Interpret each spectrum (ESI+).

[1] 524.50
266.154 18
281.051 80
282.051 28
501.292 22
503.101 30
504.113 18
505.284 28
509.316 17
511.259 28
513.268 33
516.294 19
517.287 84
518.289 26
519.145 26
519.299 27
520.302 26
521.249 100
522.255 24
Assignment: Likely siloxane background ion. A better scan would help confirm this. tR 14.8 min.

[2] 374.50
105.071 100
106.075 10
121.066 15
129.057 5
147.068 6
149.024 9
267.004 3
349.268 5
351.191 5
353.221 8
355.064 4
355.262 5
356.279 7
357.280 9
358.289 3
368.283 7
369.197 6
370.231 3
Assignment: Likely siloxane background ion. A better scan would help confirm this. tR 14.7 min.

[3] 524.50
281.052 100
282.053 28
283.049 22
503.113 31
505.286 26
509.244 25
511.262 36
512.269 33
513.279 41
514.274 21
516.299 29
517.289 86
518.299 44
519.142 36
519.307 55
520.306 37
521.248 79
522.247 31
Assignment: Likely siloxane background ion. A better scan would help confirm this. tR 14.8 min.

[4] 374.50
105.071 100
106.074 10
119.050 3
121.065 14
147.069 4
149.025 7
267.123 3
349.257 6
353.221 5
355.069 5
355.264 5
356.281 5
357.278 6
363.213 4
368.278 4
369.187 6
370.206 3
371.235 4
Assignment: Likely siloxane background ion. A better scan would help confirm this. tR 14.7 min.

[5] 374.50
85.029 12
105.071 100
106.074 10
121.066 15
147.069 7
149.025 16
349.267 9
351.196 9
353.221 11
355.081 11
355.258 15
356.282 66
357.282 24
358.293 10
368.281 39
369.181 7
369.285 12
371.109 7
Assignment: Likely siloxane background ion. A better scan would help confirm this. tR 14.8 min.

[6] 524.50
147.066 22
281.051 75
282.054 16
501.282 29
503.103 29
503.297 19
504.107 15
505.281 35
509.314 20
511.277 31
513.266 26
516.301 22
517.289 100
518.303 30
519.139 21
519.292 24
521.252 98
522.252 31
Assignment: Likely siloxane background ion. A better scan would help confirm this. tR 14.7 min.

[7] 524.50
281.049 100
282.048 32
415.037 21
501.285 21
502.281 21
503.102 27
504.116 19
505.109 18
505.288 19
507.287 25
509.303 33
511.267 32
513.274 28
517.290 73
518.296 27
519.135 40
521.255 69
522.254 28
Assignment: Likely siloxane background ion. A better scan would help confirm this. tR 14.8 min.

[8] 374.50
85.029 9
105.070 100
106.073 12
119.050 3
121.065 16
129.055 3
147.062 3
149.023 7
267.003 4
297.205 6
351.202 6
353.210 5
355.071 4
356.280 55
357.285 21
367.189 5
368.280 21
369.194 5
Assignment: Likely siloxane background ion. A better scan would help confirm this. tR 14.9 min.

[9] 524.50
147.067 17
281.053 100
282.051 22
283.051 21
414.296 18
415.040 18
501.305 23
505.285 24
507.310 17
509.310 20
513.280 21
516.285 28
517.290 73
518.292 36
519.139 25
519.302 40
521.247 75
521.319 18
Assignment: Likely siloxane background ion. A better scan would help confirm this. tR 14.8 min.

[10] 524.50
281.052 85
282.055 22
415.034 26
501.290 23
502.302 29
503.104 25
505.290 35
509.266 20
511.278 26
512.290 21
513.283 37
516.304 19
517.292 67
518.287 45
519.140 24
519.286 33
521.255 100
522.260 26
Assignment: Likely siloxane background ion. A better scan would help confirm this. tR 14.7 min.

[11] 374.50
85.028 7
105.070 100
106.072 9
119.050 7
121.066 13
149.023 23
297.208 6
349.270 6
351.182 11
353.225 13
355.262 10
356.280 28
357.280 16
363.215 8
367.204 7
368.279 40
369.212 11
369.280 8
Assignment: Likely siloxane background ion. A better scan would help confirm this. tR 14.8 min.

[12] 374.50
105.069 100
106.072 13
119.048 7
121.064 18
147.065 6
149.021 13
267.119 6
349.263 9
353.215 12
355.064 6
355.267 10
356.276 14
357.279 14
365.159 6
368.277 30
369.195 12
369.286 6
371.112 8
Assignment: Likely siloxane background ion. A better scan would help confirm this. tR 14.7 min.

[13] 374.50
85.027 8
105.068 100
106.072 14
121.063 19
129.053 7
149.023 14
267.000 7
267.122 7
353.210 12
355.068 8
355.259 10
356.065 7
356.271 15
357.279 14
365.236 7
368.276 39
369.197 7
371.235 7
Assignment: Likely siloxane background ion. A better scan would help confirm this. tR 14.8 min.

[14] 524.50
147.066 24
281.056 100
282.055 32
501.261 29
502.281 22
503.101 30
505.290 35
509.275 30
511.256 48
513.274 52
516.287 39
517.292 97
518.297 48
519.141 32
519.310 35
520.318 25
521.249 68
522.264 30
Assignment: Likely siloxane background ion. A better scan would help confirm this. tR 14.8 min.

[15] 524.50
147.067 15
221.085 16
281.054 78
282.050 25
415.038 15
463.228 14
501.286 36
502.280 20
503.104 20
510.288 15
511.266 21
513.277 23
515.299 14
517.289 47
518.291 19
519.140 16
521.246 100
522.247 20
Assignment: Likely siloxane background ion. A better scan would help confirm this. tR 14.7 min.

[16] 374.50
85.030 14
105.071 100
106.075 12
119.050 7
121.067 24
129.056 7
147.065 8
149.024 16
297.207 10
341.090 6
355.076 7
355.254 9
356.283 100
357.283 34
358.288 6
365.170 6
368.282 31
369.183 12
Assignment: Likely siloxane background ion. A better scan would help confirm this. tR 14.8 min.

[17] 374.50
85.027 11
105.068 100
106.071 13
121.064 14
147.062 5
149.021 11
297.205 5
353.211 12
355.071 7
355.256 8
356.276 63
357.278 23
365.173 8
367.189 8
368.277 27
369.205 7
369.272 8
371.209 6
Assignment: Likely siloxane background ion. A better scan would help confirm this. tR 14.8 min.

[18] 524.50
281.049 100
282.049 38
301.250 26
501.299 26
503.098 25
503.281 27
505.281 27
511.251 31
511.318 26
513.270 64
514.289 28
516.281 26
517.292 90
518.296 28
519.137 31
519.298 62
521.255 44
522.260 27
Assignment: Likely siloxane background ion. A better scan would help confirm this. tR 14.8 min.

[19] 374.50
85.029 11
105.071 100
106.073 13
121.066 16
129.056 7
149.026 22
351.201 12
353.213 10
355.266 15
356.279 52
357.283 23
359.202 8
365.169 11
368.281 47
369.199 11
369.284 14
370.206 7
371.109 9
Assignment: Likely siloxane background ion. A better scan would help confirm this. tR 14.8 min.

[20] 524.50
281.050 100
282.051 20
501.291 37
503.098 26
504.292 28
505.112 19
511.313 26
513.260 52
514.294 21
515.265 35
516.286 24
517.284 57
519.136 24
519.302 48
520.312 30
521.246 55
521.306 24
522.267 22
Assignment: Likely siloxane background ion. A better scan would help confirm this. tR 14.8 min.

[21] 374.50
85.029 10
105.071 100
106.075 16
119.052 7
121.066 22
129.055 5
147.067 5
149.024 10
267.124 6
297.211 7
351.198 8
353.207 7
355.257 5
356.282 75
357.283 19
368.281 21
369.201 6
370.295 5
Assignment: Likely siloxane background ion. A better scan would help confirm this. tR 14.8 min.

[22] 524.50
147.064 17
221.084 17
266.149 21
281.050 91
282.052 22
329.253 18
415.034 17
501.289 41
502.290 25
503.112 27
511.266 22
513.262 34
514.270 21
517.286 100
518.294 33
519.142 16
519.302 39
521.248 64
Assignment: Likely siloxane background ion. A better scan would help confirm this. tR 14.8 min.

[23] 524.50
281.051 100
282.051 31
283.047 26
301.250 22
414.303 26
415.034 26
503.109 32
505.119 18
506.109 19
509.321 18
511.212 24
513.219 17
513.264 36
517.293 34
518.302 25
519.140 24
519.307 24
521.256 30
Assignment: Likely siloxane background ion. A better scan would help confirm this. tR 14.9 min.

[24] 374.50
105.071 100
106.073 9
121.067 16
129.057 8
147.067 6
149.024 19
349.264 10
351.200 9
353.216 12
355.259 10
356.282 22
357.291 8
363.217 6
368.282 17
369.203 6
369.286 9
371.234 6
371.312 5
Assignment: Likely siloxane background ion. A better scan would help confirm this. tR 14.7 min.

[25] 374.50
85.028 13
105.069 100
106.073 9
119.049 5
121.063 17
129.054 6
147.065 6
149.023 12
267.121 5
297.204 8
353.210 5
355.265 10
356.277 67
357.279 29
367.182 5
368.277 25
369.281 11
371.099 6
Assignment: Likely siloxane background ion. A better scan would help confirm this. tR 14.8 min.

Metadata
Organism: Homo sapiens
Acquired on: TripleTOF 5600+
Method: SWATH positive mode
Clinical group: NASH without carcinoma
Material: serum
Project: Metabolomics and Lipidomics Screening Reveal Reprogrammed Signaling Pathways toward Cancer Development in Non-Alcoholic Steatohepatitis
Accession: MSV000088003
